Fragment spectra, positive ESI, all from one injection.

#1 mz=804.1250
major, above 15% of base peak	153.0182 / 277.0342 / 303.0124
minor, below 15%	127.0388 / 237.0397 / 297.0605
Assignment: Tentatively O=C(OC1OC2COC(=O)c3cc(O)c(O)c(O)c3-c3c(cc(O)c(O)c3O)C(=O)OC(C2O)C1OC(=O)c1cc(O)c(O)c(O)c1)c1cc(O)c(O)c(O)c1 or a related isomer (C34H26O22, [M+NH4]+). Likely class: Tannins. Retention time: 3.9 min.
Peak formulas, by exact mass: 153.0182 C7H5O4+; 277.0342 C13H9O7+; 297.0605 C13H13O8+

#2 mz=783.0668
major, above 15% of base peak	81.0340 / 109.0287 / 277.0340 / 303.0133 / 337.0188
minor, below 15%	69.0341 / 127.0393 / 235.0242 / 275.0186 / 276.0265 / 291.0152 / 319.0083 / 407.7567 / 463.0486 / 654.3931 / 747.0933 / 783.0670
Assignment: Ion C34H23O22+, likely [M+H]+ of C34H22O22; structure open. Likely class: Tannins. Retention time: 4.0 min.
Peak formulas, by exact mass: 69.0341 C4H5O+; 81.0340 C5H5O+; 109.0287 C6H5O2+; 127.0393 C6H7O3+; 235.0242 C11H7O6+; 275.0186 C13H7O7+; 277.0340 C13H9O7+; 291.0152 C13H7O8+; 337.0188 C14H9O10+; 463.0486 C20H15O13+; 783.0670 precursor

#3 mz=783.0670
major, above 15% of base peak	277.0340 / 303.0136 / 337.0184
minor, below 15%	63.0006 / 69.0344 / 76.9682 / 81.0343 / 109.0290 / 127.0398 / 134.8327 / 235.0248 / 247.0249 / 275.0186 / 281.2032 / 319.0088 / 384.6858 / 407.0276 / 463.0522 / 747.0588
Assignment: Ion C34H23O22+, likely [M+H]+ of C34H22O22; structure open. Likely class: Tannins. Retention time: 4.0 min.
Peak formulas, by exact mass: 69.0344 C4H5O+; 81.0343 C5H5O+; 109.0290 C6H5O2+; 127.0398 C6H7O3+; 235.0248 C11H7O6+; 247.0249 C12H7O6+; 275.0186 C13H7O7+; 277.0340 C13H9O7+; 337.0184 C14H9O10+; 463.0522 C20H15O13+

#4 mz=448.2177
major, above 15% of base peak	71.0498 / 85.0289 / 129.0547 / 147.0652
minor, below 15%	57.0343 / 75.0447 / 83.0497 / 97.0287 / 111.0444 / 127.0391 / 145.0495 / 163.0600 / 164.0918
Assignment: Tentatively CC1OC(OC2C(O)C(CO)OC(OCCc3ccccc3)C2O)C(O)C(O)C1O or a related isomer (C20H30O10, [M+NH4]+). Likely class: Organooxygen compounds. Retention time: 4.3 min.
Chance of each structure for C20H30O10 [M+NH4]+: 2-Phenylethyl D-rutinoside, CC1OC(OCC2OC(OCCc3ccccc3)C(O)C(O)C2O)C(O)C(O)C1O 0.30; CC1OC(OC2C(O)C(CO)OC(OCCc3ccccc3)C2O)C(O)C(O)C1O 0.05; CC1OC(OC2C(OCCc3ccccc3)OC(CO)C(O)C2O)C(O)C(O)C1O 0.04; something else 0.61
Peak formulas, by exact mass: 57.0343 C3H5O+; 71.0498 C4H7O+; 75.0447 C3H7O2+; 83.0497 C5H7O+; 85.0289 C4H5O2+; 111.0444 C6H7O2+; 127.0391 C6H7O3+; 129.0547 C6H9O3+; 145.0495 C6H9O4+; 147.0652 C6H11O4+; 164.0918 C6H14NO4+

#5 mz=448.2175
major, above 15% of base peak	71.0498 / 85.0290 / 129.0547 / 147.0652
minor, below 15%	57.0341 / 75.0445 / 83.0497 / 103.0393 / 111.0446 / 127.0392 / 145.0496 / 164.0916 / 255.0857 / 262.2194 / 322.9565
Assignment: Tentatively CC1OC(OC2C(O)C(CO)OC(OCCc3ccccc3)C2O)C(O)C(O)C1O or a related isomer (C20H30O10, [M+NH4]+). Retention time: 4.3 min.
Chance of each structure for C20H30O10 [M+NH4]+: 2-Phenylethyl D-rutinoside, CC1OC(OCC2OC(OCCc3ccccc3)C(O)C(O)C2O)C(O)C(O)C1O 0.30; CC1OC(OC2C(O)C(CO)OC(OCCc3ccccc3)C2O)C(O)C(O)C1O 0.05; CC1OC(OC2C(OCCc3ccccc3)OC(CO)C(O)C2O)C(O)C(O)C1O 0.04; something else 0.61
Peak formulas, by exact mass: 71.0498 C4H7O+; 75.0445 C3H7O2+; 83.0497 C5H7O+; 85.0290 C4H5O2+; 103.0393 C4H7O3+; 111.0446 C6H7O2+; 127.0392 C6H7O3+; 129.0547 C6H9O3+; 145.0496 C6H9O4+; 147.0652 C6H11O4+; 164.0916 C6H14NO4+

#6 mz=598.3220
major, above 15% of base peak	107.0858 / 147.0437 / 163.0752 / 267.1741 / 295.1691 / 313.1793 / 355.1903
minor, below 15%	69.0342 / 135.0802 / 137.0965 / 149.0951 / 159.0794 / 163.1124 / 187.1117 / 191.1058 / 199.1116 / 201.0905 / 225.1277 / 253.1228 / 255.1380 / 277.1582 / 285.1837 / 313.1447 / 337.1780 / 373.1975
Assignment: Ion C30H48NO11+, likely [M+NH4]+ of C30H44O11; structure open. Retention time: 4.4 min.
Peak formulas, by exact mass: 69.0342 C4H5O+; 107.0858 C8H11+; 135.0802 C9H11O+; 147.0437 C9H7O2+; 163.0752 C10H11O2+; 163.1124 C11H15O+; 187.1117 C13H15O+; 191.1058 C12H15O2+; 199.1116 C14H15O+; 225.1277 C16H17O+; 253.1228 C17H17O2+; 255.1380 C17H19O2+; 267.1741 C19H23O+; 277.1582 C20H21O+; 285.1837 C19H25O2+; 295.1691 C20H23O2+; 313.1793 C20H25O3+

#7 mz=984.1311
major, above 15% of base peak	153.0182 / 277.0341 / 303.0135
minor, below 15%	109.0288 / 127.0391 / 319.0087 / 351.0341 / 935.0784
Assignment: Ion C42H34NO27+, likely [M+NH4]+ of C42H30O27; structure open. Likely class: Tannins. Retention time: 4.4 min.
Chance of each structure for C42H30O27 [M+NH4]+: COC(=O)C1(O)C(=O)C2=C3C(=O)OC(C2O)C(C2OC(=O)c4cc(O)c(O)c(O)c4-c4c(cc(O)c(O)c4O)C(=O)OCC2OC(=O)c2cc(O)c(O)c(O)c2)OC(=O)c2cc(O)c(O)c(O)c2C31 0.07; COC(=O)C(=O)CC1C(=O)OC2C3COC(=O)c4cc(O)c(O)c(O)c4-c4c(cc(O)c(O)c4O)C(=O)OC2C(OC(=O)c2cc(O)c(O)c4c2C1C(=O)O4)C(OC(=O)c1cc(O)c(O)c(O)c1)O3 0.06; something else 0.87
Peak formulas, by exact mass: 153.0182 C7H5O4+; 277.0341 C13H9O7+; 351.0341 C15H11O10+; 935.0784 C41H27O26+ (CH7NO lost)

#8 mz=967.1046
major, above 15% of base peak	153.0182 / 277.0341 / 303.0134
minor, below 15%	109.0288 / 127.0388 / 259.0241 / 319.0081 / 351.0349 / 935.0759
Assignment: Ion C42H31O27+, likely [M+H]+ of C42H30O27; structure open. Likely class: Tannins. Retention time: 4.4 min.
Peak formulas, by exact mass: 153.0182 C7H5O4+; 277.0341 C13H9O7+; 351.0349 C15H11O10+

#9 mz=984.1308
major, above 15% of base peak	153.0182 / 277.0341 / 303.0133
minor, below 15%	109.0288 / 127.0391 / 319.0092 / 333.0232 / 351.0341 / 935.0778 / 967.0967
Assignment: Ion C42H34NO27+, likely [M+NH4]+ of C42H30O27; structure open. Retention time: 4.5 min.
Chance of each structure for C42H30O27 [M+NH4]+: COC(=O)C1(O)C(=O)C2=C3C(=O)OC(C2O)C(C2OC(=O)c4cc(O)c(O)c(O)c4-c4c(cc(O)c(O)c4O)C(=O)OCC2OC(=O)c2cc(O)c(O)c(O)c2)OC(=O)c2cc(O)c(O)c(O)c2C31 0.07; COC(=O)C(=O)CC1C(=O)OC2C3COC(=O)c4cc(O)c(O)c(O)c4-c4c(cc(O)c(O)c4O)C(=O)OC2C(OC(=O)c2cc(O)c(O)c4c2C1C(=O)O4)C(OC(=O)c1cc(O)c(O)c(O)c1)O3 0.06; something else 0.87
Peak formulas, by exact mass: 153.0182 C7H5O4+; 277.0341 C13H9O7+; 351.0341 C15H11O10+; 935.0778 C41H27O26+ (CH7NO lost)

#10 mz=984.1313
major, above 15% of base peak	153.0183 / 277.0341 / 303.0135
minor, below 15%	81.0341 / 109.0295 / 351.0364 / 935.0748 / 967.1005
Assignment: Ion C42H34NO27+, likely [M+NH4]+ of C42H30O27; structure open. Likely class: Tannins. Retention time: 4.5 min.
Chance of each structure for C42H30O27 [M+NH4]+: COC(=O)C1(O)C(=O)C2=C3C(=O)OC(C2O)C(C2OC(=O)c4cc(O)c(O)c(O)c4-c4c(cc(O)c(O)c4O)C(=O)OCC2OC(=O)c2cc(O)c(O)c(O)c2)OC(=O)c2cc(O)c(O)c(O)c2C31 0.07; COC(=O)C(=O)CC1C(=O)OC2C3COC(=O)c4cc(O)c(O)c(O)c4-c4c(cc(O)c(O)c4O)C(=O)OC2C(OC(=O)c2cc(O)c(O)c4c2C1C(=O)O4)C(OC(=O)c1cc(O)c(O)c(O)c1)O3 0.06; something else 0.87
Peak formulas, by exact mass: 153.0183 C7H5O4+; 277.0341 C13H9O7+; 351.0364 C15H11O10+; 935.0748 C41H27O26+ (CH7NO lost)

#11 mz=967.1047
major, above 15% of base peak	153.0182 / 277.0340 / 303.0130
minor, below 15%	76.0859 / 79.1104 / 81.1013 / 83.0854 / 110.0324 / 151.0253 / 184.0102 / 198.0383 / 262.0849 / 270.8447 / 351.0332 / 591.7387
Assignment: Ion C42H31O27+, likely [M+H]+ of C42H30O27; structure open. Retention time: 4.5 min.
Peak formulas, by exact mass: 153.0182 C7H5O4+; 277.0340 C13H9O7+; 351.0332 C15H11O10+

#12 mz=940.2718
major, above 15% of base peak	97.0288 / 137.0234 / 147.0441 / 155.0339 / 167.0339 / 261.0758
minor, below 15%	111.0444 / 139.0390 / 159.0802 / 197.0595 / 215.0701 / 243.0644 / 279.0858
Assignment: Best ion formula, uncertain: C39H51NNaO24+. This ion alone may not settle the call. Retention time: 4.5 min.
Peak formulas, by exact mass: 97.0288 C5H5O2+; 111.0444 C6H7O2+; 137.0234 C7H5O3+; 139.0390 C7H7O3+; 147.0441 C9H7O2+; 155.0339 C7H7O4+; 159.0802 C11H11O+; 167.0339 C8H7O4+; 215.0701 C13H11O3+; 243.0644 C14H11O4+; 261.0758 C14H13O5+; 279.0858 C14H15O6+

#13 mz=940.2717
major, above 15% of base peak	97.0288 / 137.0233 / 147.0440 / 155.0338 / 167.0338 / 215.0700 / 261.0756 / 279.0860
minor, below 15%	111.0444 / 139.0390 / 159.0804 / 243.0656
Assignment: Best ion formula, uncertain: C39H51NNaO24+. This ion alone may not settle the call. Retention time: 4.5 min.
Peak formulas, by exact mass: 97.0288 C5H5O2+; 111.0444 C6H7O2+; 137.0233 C7H5O3+; 139.0390 C7H7O3+; 147.0440 C9H7O2+; 155.0338 C7H7O4+; 167.0338 C8H7O4+; 215.0700 C13H11O3+; 243.0656 C14H11O4+; 261.0756 C14H13O5+; 279.0860 C14H15O6+

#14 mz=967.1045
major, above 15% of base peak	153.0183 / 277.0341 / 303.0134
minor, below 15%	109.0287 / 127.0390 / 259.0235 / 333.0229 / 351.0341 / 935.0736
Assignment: Ion C42H31O27+, likely [M+H]+ of C42H30O27; structure open. Retention time: 4.5 min.
Peak formulas, by exact mass: 153.0183 C7H5O4+; 277.0341 C13H9O7+; 333.0229 C15H9O9+; 351.0341 C15H11O10+

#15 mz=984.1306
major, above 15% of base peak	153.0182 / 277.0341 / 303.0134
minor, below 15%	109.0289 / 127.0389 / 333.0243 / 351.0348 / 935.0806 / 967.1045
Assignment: Ion C42H34NO27+, likely [M+NH4]+ of C42H30O27; structure open. Retention time: 4.5 min.
Chance of each structure for C42H30O27 [M+NH4]+: COC(=O)C1(O)C(=O)C2=C3C(=O)OC(C2O)C(C2OC(=O)c4cc(O)c(O)c(O)c4-c4c(cc(O)c(O)c4O)C(=O)OCC2OC(=O)c2cc(O)c(O)c(O)c2)OC(=O)c2cc(O)c(O)c(O)c2C31 0.07; COC(=O)C(=O)CC1C(=O)OC2C3COC(=O)c4cc(O)c(O)c(O)c4-c4c(cc(O)c(O)c4O)C(=O)OC2C(OC(=O)c2cc(O)c(O)c4c2C1C(=O)O4)C(OC(=O)c1cc(O)c(O)c(O)c1)O3 0.06; something else 0.87
Peak formulas, by exact mass: 153.0182 C7H5O4+; 277.0341 C13H9O7+; 351.0348 C15H11O10+; 935.0806 C41H27O26+ (CH7NO lost); 967.1045 C42H31O27+ (NH3 lost)

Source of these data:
Sample origin: Euphorbia jansenvillensis
Acquired on: Orbitrap Fusion
This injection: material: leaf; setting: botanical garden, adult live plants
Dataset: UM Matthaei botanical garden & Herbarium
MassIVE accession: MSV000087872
